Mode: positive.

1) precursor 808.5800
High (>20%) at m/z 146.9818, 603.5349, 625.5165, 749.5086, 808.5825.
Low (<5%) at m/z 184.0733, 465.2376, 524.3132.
Ion formula probably C44H84NNaO8P+. (p = 0.64). Observed at 20.8 min.
Peaks: 146.9818 C2H5NaO4P+; 603.5349 C39H71O4+; 749.5086 C41H75NaO8P+; 808.5825 C44H84NNaO8P+ precursor

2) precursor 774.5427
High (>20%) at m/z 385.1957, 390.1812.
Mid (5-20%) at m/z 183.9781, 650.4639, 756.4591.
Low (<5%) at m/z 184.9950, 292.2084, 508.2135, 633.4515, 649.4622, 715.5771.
Composition C45H77NO7P+; not identified further. A better scan would help confirm this. (p = 0.96). Observed at 19.8 min.
Peaks: 385.1957 C30H25+; 390.1812 C21H29NO4P+

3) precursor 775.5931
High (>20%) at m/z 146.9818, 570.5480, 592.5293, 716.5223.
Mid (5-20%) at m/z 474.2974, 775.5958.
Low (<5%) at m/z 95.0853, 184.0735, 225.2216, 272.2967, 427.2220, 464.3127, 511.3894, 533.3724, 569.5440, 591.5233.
Ion formula probably C42H84N2O8P+. A better scan would help confirm this. (p = 0.80). Observed at 19.3 min.
Peaks: 474.2974 C24H45NO6P+; 592.5293 C37H70NO4+; 716.5223 C39H75NO8P+; 775.5958 C42H84N2O8P+ precursor

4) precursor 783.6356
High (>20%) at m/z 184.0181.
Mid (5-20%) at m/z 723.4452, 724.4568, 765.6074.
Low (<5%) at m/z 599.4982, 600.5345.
Probably SM 40:3;O2, C45H87N2O6P, as [M+H]+. A better scan would help confirm this. (p = 0.71). Observed at 20.6 min.

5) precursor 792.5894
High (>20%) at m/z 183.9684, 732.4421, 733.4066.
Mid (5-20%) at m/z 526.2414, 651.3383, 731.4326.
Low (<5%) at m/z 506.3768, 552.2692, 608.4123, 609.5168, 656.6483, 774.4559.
Ion formula probably C46H83NO7P+. A better scan would help confirm this. Much of the strong signal is not assigned to this ion. Observed at 19.9 min.

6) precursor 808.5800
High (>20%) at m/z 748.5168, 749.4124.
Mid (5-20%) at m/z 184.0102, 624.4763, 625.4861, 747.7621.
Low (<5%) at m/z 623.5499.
Composition C46H83NO8P+; not identified further. A better scan would help confirm this. Much of the strong signal is not assigned to this ion. Observed at 19.2 min.

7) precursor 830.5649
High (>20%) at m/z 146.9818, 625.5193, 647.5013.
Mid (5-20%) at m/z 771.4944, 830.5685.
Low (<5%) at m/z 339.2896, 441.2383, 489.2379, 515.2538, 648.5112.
Ion C46H82NNaO8P+, likely [M+Na]+ of C46H82NO8P; structure open. Likely class: Glycerophospholipids. (p = 0.78). Observed at 18.8 min.
Peaks: 146.9818 C2H5NaO4P+; 625.5193 C41H69O4+; 771.4944 C43H73NaO8P+; 830.5685 C46H82NNaO8P+ precursor

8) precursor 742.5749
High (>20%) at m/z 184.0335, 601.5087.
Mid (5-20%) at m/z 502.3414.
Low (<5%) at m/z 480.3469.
Ion formula probably C42H81NO7P+. A better scan would help confirm this. Much of the strong signal is not assigned to this ion. Observed at 19.9 min.

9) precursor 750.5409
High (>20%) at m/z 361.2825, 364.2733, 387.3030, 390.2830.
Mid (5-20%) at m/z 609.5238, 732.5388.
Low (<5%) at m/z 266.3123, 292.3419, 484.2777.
Ion formula probably C43H77NO7P+. Observed at 20.2 min.

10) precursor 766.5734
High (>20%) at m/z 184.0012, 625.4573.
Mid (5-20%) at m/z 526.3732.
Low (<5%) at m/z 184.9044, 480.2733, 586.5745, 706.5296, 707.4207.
Ion formula probably C44H81NO7P+. (p = 0.72). Observed at 19.7 min.
Peaks: 184.0012 C3H7NO6P+; 625.4573 C36H66O6P+

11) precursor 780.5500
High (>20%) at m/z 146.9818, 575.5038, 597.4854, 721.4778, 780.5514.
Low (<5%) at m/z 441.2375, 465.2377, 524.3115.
Ion C42H80NNaO8P+, likely [M+Na]+ of C42H80NO8P; structure open. (p = 0.83). Observed at 18.8 min.
Peaks: 146.9818 C2H5NaO4P+; 575.5038 C37H67O4+; 721.4778 C39H71NaO8P+; 780.5514 C42H80NNaO8P+ precursor

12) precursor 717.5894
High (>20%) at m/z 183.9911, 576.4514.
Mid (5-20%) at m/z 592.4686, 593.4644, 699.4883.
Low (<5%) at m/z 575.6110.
Ion formula probably C40H82N2O6P+. (p = 0.52). Observed at 19.3 min.
Peaks: 183.9911 C7H5O4P+•; 592.4686 C32H67NO6P+; 593.4644 C31H66N2O6P+

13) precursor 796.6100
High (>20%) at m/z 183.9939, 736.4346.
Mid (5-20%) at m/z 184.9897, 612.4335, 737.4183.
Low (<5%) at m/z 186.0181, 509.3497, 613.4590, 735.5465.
A weak lead: PC 38:3, C46H86NO8P, [M+H-H2O]+. The selected precursor is its M+2 isotope peak. (p = 0.59). Observed at 20.0 min.

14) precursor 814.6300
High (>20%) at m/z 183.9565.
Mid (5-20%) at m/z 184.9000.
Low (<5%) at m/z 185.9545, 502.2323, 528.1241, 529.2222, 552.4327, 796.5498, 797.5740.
Ion formula probably C46H89NO8P+. Observed at 21.1 min.

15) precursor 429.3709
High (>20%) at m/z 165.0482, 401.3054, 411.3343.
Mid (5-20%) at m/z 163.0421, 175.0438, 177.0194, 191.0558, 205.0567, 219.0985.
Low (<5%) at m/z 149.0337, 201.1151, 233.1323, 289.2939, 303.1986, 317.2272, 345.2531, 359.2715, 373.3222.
Composition C29H49O2+; not identified further. A better scan would help confirm this. Much of the strong signal is not assigned to this ion. Observed at 20.5 min.

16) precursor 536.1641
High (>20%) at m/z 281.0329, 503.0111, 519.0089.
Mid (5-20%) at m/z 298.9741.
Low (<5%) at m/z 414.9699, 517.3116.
Likely siloxane background ion. A better scan would help confirm this. (p = 0.93). Observed at 18.6 min.

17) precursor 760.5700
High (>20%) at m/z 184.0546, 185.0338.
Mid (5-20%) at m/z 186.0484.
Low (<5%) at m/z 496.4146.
Ion formula probably C45H78NO8+. A better scan would help confirm this. Much of the strong signal is not assigned to this ion. Observed at 19.2 min.

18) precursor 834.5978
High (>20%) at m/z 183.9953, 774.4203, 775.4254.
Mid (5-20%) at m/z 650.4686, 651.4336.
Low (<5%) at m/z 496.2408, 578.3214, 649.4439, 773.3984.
Ion formula probably C48H85NO8P+. (p = 0.52). Observed at 19.4 min.

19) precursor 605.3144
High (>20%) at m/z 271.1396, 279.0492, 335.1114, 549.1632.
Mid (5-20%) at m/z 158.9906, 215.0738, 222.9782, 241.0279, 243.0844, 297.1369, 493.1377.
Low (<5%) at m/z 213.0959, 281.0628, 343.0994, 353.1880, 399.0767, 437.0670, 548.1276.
Composition C33H51O6P2+; not identified further. A better scan would help confirm this. Much of the strong signal is not assigned to this ion. Observed at 20.1 min.

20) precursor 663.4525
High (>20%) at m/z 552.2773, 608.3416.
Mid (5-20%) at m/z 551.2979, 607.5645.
Composition C42H64O4P+; not identified further. A better scan would help confirm this. Much of the strong signal is not assigned to this ion. Observed at 21.2 min.

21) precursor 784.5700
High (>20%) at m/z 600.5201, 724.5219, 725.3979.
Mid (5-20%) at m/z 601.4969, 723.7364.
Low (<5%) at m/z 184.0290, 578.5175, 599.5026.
A weak lead: PC 34:1, C42H82NO8P, [M+Na]+. The selected precursor is its M+2 isotope peak. (p = 0.52). Observed at 20.4 min.

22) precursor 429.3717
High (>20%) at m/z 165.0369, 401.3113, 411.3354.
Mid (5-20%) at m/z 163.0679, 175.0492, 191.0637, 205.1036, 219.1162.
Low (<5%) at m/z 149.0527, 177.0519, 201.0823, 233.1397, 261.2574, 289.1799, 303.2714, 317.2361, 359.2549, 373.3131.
Composition C29H49O2+; not identified further. A better scan would help confirm this. Much of the strong signal is not assigned to this ion. Observed at 20.1 min.

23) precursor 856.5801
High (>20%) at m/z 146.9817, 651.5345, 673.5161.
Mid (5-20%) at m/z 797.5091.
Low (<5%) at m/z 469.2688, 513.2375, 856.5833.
A weak lead: PC 40:6, C48H84NO8P, [M+Na]+. (p = 0.61). Observed at 20.1 min.
Peaks: 146.9817 C2H5NaO4P+; 513.2375 C27H39NaO6P+; 797.5091 C45H75NaO8P+; 856.5833 C48H84NNaO8P+ precursor

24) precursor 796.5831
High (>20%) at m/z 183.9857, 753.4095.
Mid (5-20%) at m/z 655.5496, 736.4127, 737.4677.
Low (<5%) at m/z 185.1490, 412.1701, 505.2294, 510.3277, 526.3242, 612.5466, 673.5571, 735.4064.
Ion formula probably C45H83NO8P+. A better scan would help confirm this. Much of the strong signal is not assigned to this ion. Observed at 19.8 min.

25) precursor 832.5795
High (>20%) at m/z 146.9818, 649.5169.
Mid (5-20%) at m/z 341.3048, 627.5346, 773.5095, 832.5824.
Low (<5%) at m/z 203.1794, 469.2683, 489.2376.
A weak lead: PC 38:4, C46H84NO8P, [M+Na]+. (p = 0.50). Observed at 20.7 min.
Peaks: 146.9818 C2H5NaO4P+; 341.3048 C21H41O3+; 489.2376 C25H39NaO6P+; 773.5095 C43H75NaO8P+; 832.5824 C46H84NNaO8P+ precursor

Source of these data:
Organism: Homo sapiens
Mass spectrometer: LTQ Velos ETD
Sample: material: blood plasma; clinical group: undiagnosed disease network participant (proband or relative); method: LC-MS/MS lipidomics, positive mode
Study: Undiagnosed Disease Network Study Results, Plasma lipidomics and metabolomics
